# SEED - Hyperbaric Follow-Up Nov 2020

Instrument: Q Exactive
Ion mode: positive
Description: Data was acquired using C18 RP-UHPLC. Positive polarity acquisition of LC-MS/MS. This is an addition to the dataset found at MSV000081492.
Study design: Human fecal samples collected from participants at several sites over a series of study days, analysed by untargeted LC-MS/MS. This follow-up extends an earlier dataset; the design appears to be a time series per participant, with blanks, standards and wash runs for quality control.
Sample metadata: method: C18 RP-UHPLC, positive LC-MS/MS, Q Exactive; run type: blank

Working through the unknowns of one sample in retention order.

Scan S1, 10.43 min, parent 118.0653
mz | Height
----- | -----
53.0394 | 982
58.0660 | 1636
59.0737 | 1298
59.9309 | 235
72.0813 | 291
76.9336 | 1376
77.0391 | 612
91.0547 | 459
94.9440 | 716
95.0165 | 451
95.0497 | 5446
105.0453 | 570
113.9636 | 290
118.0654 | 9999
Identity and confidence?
Ion formula C8H8N+; adduct and structure open.

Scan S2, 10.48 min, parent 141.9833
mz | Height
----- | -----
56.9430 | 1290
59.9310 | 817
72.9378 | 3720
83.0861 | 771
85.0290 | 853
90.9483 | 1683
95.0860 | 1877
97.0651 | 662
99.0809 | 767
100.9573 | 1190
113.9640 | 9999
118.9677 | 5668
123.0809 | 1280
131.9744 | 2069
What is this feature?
Likely inorganic or metal-containing ion.

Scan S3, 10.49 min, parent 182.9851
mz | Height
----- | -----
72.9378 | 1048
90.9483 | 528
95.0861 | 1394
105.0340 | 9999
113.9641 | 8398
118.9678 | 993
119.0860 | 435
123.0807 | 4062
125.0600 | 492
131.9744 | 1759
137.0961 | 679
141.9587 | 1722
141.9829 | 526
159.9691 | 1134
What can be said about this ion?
Reads as iron adduct ion (FeC5H7N2O2+).

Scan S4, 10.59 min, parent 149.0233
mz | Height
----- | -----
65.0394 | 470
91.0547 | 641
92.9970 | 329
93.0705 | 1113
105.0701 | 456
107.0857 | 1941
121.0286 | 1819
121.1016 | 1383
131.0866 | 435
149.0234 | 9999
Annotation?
Ion formula C8H5O3+; adduct and structure open.

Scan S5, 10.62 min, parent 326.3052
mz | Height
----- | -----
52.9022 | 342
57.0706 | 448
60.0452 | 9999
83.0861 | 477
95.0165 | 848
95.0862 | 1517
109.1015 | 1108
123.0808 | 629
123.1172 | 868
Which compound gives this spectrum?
Likely formula C20H39NO2 ([M+H]+, ion C20H40NO2+).
Fragment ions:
- 123.1172: C9H15+
- 109.1015: C8H13+
- 95.0862: C7H11+
- 83.0861: C6H11+
- 60.0452: C2H6NO+
- 57.0706: C4H9+

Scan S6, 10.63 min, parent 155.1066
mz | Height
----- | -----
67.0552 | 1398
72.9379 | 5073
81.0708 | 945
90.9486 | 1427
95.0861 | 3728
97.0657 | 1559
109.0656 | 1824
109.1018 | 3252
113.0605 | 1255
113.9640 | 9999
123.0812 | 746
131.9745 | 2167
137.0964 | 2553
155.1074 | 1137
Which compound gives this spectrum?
Likely formula C9H14O2 ([M+H]+, ion C9H15O2+). Much of the strong signal is not assigned to this ion.

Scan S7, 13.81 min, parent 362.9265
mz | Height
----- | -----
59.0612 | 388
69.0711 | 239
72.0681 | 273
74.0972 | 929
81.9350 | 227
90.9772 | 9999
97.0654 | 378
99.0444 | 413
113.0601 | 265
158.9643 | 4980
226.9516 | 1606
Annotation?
Reads as salt cluster ion (C5H5O10Na6+).

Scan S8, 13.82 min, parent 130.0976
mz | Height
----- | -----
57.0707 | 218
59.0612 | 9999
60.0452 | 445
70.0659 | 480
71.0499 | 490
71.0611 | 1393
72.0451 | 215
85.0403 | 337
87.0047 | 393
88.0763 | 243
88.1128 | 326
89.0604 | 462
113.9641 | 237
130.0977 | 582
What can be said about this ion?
Likely formula C5H11N3O ([M+H]+, ion C5H12N3O+).
Fragment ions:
- 130.0977: C5H12N3O+ precursor
- 71.0611: C3H7N2+ (loss of C2H5NO)
- 71.0499: C4H7O+ (loss of CH5N3)
- 70.0659: C4H8N+ (loss of CH4N2O)
- 60.0452: C2H6NO+ (loss of C3H6N2)
- 59.0612: C2H7N2+ (loss of C3H5NO)

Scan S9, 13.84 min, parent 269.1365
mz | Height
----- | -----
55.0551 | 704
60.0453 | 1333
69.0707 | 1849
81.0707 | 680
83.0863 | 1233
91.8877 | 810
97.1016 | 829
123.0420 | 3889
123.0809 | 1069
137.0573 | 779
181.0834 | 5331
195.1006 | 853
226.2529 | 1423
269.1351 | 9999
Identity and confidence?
By mass alone: 97.1016 C7H13+.

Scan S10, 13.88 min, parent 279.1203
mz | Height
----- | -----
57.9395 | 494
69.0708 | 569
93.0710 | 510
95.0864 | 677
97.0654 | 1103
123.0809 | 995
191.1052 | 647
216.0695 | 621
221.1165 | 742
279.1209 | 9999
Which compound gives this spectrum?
Ion formula probably C13H20NaO5+.
Ranked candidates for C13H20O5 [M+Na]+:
- CCOC(=O)CCC1(C(=O)OCC)CCCC1=O (0.13)
- other (0.87)
Fragment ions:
- 279.1209: C13H20NaO5+ precursor
- 191.1052: C10H16NaO2+ (loss of C3H4O3)
- 97.0654: C6H9O+ (loss of C7H11NaO4)
- 95.0864: C7H11+ (loss of C6H9NaO5)
- 93.0710: C7H9+ (loss of C6H11NaO5)
- 69.0708: C5H9+

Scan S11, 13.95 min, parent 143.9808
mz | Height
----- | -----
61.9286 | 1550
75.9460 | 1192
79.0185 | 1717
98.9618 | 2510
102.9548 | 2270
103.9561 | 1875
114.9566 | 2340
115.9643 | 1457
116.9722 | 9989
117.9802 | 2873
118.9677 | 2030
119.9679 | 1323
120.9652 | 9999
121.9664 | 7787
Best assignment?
Likely inorganic or metal-containing ion.

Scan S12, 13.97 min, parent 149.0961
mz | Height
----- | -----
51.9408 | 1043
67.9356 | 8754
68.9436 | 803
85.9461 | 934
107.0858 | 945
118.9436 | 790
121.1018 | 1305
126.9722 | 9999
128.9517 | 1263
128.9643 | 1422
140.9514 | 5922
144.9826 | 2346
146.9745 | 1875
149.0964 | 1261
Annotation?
Likely formula C10H12O ([M+H]+, ion C10H13O+). Much of the strong signal is not assigned to this ion.

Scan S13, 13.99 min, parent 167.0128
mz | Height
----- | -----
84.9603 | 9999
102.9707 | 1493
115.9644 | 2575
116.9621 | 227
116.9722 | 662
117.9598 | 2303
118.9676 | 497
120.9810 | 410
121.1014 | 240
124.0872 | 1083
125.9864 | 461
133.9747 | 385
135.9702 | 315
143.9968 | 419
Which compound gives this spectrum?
Likely inorganic or metal-containing ion.

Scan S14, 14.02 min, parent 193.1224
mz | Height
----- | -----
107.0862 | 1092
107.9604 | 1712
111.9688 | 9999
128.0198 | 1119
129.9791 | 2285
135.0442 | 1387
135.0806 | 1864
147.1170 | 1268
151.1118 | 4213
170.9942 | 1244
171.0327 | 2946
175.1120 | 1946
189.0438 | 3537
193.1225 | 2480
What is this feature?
Ion formula C12H17O2+; adduct and structure open. Much of the strong signal is not assigned to this ion.

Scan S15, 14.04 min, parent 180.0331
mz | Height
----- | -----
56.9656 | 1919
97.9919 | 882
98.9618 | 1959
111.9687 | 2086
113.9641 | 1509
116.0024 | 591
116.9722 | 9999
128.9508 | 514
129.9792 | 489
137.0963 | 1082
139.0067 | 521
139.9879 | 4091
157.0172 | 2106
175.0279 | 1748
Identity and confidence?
Likely inorganic or metal-containing ion.

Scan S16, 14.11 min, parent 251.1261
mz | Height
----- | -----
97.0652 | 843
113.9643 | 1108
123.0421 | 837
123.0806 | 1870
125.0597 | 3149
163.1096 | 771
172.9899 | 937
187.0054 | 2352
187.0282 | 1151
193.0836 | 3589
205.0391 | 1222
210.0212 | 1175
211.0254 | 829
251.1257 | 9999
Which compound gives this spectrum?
By mass alone: 125.0597 C7H9O2+, 97.0652 C6H9O+.

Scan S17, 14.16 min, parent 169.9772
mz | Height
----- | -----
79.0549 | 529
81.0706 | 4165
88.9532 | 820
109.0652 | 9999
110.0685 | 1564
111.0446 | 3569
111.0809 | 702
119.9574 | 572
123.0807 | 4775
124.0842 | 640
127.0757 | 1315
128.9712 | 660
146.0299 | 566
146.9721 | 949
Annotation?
No confident match or formula.

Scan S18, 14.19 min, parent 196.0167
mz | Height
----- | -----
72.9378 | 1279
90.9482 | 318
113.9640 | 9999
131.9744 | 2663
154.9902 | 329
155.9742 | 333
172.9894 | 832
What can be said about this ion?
Likely inorganic or metal-containing ion.

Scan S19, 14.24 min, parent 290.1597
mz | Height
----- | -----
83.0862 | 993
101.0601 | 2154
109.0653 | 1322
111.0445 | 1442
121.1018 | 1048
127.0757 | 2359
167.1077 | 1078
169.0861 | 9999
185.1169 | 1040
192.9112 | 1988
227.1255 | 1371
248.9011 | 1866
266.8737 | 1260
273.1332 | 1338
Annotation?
Likely formula C13H20O6 ([M+NH4]+, ion C13H24NO6+).
Fragment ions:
- 273.1332: C13H21O6+ (loss of NH3)
- 185.1169: C10H17O3+ (loss of C3H7NO3)
- 169.0861: C9H13O3+ (loss of C4H11NO3)
- 167.1077: C10H15O2+ (loss of C3H9NO4)
- 127.0757: C7H11O2+ (loss of C6H13NO4)
- 121.1018: C9H13+ (loss of C4H11NO6)
- 111.0445: C6H7O2+ (loss of C7H17NO4)
- 109.0653: C7H9O+ (loss of C6H15NO5)
- 101.0601: C5H9O2+ (loss of C8H15NO4)
- 83.0862: C6H11+

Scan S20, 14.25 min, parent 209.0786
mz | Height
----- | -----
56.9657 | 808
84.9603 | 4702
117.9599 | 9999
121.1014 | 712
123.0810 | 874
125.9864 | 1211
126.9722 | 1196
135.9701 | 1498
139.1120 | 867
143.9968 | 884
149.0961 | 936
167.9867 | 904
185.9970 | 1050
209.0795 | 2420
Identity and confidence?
Ion formula probably C9H14NaO4+. Possibly formed in the source. Much of the strong signal is not assigned to this ion.

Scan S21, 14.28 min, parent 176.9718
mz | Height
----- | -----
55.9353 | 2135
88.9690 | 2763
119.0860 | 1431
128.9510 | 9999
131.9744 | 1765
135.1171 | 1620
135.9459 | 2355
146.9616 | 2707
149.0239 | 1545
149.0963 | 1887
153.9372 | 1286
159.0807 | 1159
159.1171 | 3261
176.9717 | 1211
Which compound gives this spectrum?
Likely inorganic or metal-containing ion.

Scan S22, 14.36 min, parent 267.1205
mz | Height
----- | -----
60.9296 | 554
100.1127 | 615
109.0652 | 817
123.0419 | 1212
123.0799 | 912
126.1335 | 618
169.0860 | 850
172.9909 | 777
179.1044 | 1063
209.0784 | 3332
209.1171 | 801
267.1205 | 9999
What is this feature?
Ion formula probably C12H20NaO5+.
Fragment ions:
- 267.1205: C12H20NaO5+ precursor
- 209.1171: C12H17O3+ (loss of H3NaO2)
- 209.0784: C9H14NaO4+ (loss of C3H6O)
- 179.1044: C9H16NaO2+ (loss of C3H4O3)
- 169.0860: C9H13O3+ (loss of C3H7NaO2)
- 123.0419: C5H8NaO2+ (loss of C7H12O3)
- 109.0652: C7H9O+ (loss of C5H11NaO4)

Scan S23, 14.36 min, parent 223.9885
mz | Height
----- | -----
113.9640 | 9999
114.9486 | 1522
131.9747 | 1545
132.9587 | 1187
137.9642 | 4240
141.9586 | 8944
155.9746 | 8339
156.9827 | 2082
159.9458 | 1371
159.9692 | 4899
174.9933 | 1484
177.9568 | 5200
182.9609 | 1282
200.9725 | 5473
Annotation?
Likely inorganic or metal-containing ion.

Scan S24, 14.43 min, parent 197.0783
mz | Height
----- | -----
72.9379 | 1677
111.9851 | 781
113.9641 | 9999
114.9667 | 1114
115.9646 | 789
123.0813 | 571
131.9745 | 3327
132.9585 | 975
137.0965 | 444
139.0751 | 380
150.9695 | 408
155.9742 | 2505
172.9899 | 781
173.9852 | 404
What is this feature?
Likely inorganic or metal-containing ion.

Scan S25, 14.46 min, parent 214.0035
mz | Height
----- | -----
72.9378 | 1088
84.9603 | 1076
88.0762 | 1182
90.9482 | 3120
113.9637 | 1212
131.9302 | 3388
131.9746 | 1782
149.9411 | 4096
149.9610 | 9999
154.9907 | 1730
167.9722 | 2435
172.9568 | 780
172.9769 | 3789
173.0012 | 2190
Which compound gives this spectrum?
Likely inorganic or metal-containing ion.

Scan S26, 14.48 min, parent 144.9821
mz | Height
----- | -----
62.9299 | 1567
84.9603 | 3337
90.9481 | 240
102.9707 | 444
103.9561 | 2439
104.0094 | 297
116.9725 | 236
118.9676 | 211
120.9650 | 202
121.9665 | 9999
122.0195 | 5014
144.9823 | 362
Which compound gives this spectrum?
Likely inorganic or metal-containing ion.

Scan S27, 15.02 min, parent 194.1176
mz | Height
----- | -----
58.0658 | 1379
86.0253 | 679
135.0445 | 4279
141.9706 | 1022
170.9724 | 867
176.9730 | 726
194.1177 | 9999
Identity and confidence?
Likely formula C11H15NO2 ([M+H]+, ion C11H16NO2+). This scan alone may not settle the call.
Ranked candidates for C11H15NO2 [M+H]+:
- 1,3-Benzodioxolylbutanamine, CCC(N)Cc1ccc2c(c1)OCO2 (0.08)
- CNC(C)Cc1cccc(C(=O)O)c1 (in silico) (0.04)
- other (0.88)
Fragment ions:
- 194.1177: C11H16NO2+ precursor
- 135.0445: C8H7O2+ (loss of C3H9N)
- 58.0658: C3H8N+ (loss of C8H8O2)

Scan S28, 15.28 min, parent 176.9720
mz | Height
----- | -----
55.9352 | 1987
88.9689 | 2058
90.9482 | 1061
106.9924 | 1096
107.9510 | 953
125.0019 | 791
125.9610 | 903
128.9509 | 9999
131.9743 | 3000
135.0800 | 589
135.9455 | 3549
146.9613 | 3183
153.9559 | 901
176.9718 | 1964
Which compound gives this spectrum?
Likely inorganic or metal-containing ion.

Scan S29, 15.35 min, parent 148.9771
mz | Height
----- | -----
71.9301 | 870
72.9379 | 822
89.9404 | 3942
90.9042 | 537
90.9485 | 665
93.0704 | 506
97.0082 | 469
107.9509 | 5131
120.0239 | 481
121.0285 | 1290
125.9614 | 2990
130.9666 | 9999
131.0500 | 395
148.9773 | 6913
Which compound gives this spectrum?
Likely inorganic or metal-containing ion.
